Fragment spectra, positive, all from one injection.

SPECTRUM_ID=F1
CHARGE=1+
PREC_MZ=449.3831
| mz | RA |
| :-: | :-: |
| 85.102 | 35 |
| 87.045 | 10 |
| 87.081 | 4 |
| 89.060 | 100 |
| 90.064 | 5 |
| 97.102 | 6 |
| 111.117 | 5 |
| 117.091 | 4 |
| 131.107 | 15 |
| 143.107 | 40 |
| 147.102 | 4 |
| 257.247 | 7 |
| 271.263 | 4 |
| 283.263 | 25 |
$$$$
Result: Ion C25H53O6+, likely [M+H]+ of C25H52O6; structure open. It comes off at 351 s.
Assigned peaks: 85.102 C6H13+; 87.045 C4H7O2+; 87.081 C5H11O+; 97.102 C7H13+; 111.117 C8H15+; 117.091 C6H13O2+; 131.107 C7H15O2+; 143.107 C8H15O2+; 147.102 C7H15O3+; 257.247 C16H33O2+; 271.263 C17H35O2+

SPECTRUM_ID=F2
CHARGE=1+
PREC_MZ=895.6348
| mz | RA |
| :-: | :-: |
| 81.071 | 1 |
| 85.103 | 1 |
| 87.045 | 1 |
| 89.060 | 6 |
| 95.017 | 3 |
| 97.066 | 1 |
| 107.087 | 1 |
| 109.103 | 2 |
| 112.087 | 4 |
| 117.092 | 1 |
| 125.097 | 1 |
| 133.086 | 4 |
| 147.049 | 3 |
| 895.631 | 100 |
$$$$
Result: Ion formula probably C45H92NaO15+. This ion alone may not settle the call. It comes off at 352 s.

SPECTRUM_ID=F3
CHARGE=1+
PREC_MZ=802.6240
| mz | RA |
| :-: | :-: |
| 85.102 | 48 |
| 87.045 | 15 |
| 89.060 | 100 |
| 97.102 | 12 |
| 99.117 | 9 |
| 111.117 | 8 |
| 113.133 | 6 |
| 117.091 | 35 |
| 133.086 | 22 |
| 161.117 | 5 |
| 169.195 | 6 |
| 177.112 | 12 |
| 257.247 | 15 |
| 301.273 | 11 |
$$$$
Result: Tentatively CCCCCCCCCCCCCCCCCOCCOCCOCCOCCOCCOCCOCCOCCOCCOCCOCCOCCO or a related isomer (C41H84O13, [M+NH4]+). Likely class: Organooxygen compounds. It comes off at 352 s.
Assigned peaks: 85.102 C6H13+; 87.045 C4H7O2+; 89.060 C4H9O2+; 97.102 C7H13+; 99.117 C7H15+; 111.117 C8H15+; 113.133 C8H17+; 117.091 C6H13O2+; 133.086 C6H13O3+; 161.117 C8H17O3+; 169.195 C12H25+; 177.112 C8H17O4+; 257.247 C16H33O2+; 301.273 C18H37O3+

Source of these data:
Listed for the study as a whole: Homo sapiens, environmental samples
Acquired on: Orbitrap (Q-Exactive)
Study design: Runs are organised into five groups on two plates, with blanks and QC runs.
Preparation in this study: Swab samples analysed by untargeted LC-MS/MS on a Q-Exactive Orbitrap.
Material: swab
